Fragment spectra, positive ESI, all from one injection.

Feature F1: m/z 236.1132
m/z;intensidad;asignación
159.065;100;C7H11O4+ loss of C2H7NO2
218.039;24;
[M+NH4]+ of C9H14O6; best candidate, uncertain: triacetin, CC(=O)OCC(COC(C)=O)OC(C)=O. Confidence 0.61. Elutes at 354 s.
Structure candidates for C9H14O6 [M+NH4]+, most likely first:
- 61% triacetin, CC(=O)OCC(COC(C)=O)OC(C)=O
- 39% none of these

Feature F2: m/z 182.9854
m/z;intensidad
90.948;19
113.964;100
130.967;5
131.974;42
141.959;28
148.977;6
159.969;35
Reads as inorganic or metal-containing ion. Confidence 0.80. Elutes at 355 s.

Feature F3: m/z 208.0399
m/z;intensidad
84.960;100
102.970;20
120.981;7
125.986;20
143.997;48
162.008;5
Probably not a sample metabolite as such: calcium adduct ion, CaC7H10N3O2+. Confidence 0.80. Elutes at 356 s.

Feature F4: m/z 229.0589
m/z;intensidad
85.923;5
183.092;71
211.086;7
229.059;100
Ion formula probably C10H10N2NaO3+. Elutes at 356 s.

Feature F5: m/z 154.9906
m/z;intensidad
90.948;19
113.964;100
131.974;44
Reads as inorganic or metal-containing ion. Confidence 0.80. Elutes at 357 s.

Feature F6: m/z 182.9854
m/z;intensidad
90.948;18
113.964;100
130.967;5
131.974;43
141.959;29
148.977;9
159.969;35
Reads as inorganic or metal-containing ion. Confidence 0.80. Elutes at 360 s.

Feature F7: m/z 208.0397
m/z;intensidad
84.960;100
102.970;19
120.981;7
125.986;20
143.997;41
Probably not a sample metabolite as such: calcium adduct ion, CaC7H10N3O2+. Confidence 0.80. Elutes at 361 s.

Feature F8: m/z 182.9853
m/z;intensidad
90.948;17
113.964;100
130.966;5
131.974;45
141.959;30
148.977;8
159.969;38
Reads as inorganic or metal-containing ion. Confidence 0.80. Elutes at 366 s.

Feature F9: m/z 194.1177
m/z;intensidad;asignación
107.049;3;C7H7O+ loss of C4H9NO
120.081;3;C8H10N+ loss of C3H6O2
134.060;3;C8H8NO+ loss of C3H8O
135.044;46;C8H7O2+ loss of C3H9N
176.071;10;
194.118;100;C11H16NO2+ (precursor)
Tentatively (4-carboxyphenyl)methyl-trimethylazanium, C[N+](C)(C)Cc1ccc(C(=O)O)cc1 or a related isomer (C11H16NO2, [M]+). Confidence 0.51. Elutes at 366 s.
Structure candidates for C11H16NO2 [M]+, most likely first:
- 32% (4-carboxyphenyl)methyl-trimethylazanium, C[N+](C)(C)Cc1ccc(C(=O)O)cc1
- 6% (3-carboxyphenyl)methyl-trimethylazanium, C[N+](C)(C)Cc1cccc(C(=O)O)c1
- 62% none of these

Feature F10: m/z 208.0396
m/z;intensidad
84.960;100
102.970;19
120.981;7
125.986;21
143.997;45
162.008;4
Probably not a sample metabolite as such: calcium adduct ion, CaC7H10N3O2+. Confidence 0.80. Elutes at 367 s.

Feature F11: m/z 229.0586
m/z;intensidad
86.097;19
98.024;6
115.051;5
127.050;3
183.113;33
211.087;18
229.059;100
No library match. Formula: undetermined. Small ions: 127.050 C5H7N2O2+, 98.024 C4H4NO2+. Elutes at 367 s.

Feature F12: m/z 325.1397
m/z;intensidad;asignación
81.034;11;C5H5O+
99.044;6;C5H7O2+
175.087;5;C10H11N2O+
191.082;100;C10H11N2O2+ (*n1c(=O)c(=O)[nH]c2cc(C)c(C)cc21)
307.128;35;C15H19N2O5+ loss of H2O
325.138;21;C15H21N2O6+ (precursor)
[M+H]+ of C15H20N2O6, probably Quinoxalinedione + 2Methyl +, Cc1cc2[nH]c(=O)c(=O)n(CC(O)C(O)C(O)CO)c2cc1C. Likely class: Diazanaphthalenes. Confidence 0.84. Elutes at 370 s.
Structure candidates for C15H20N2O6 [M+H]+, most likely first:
- 84% Quinoxalinedione + 2Methyl +, Cc1cc2[nH]c(=O)c(=O)n(CC(O)C(O)C(O)CO)c2cc1C
- 16% none of these

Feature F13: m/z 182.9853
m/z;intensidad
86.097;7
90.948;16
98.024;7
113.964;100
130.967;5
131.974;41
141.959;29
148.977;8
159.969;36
Reads as inorganic or metal-containing ion. Confidence 0.80. Elutes at 371 s.

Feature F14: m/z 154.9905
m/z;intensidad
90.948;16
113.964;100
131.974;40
Reads as inorganic or metal-containing ion. Confidence 0.80. Elutes at 371 s.

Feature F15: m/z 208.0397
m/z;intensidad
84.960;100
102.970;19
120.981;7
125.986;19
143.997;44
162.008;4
Probably not a sample metabolite as such: calcium adduct ion, CaC7H10N3O2+. Confidence 0.80. Elutes at 373 s.

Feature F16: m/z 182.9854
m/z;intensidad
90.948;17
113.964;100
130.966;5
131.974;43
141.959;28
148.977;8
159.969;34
Reads as inorganic or metal-containing ion. Confidence 0.80. Elutes at 376 s.

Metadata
Organism or sample type: Fusarium culmorum
Mass spectrometer: Q-Exactive
Preparation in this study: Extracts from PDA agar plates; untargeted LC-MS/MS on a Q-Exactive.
Medium: PDA agar
Treatment: monoculture
Study: Fusarium - Serratia Interaction
Keywords: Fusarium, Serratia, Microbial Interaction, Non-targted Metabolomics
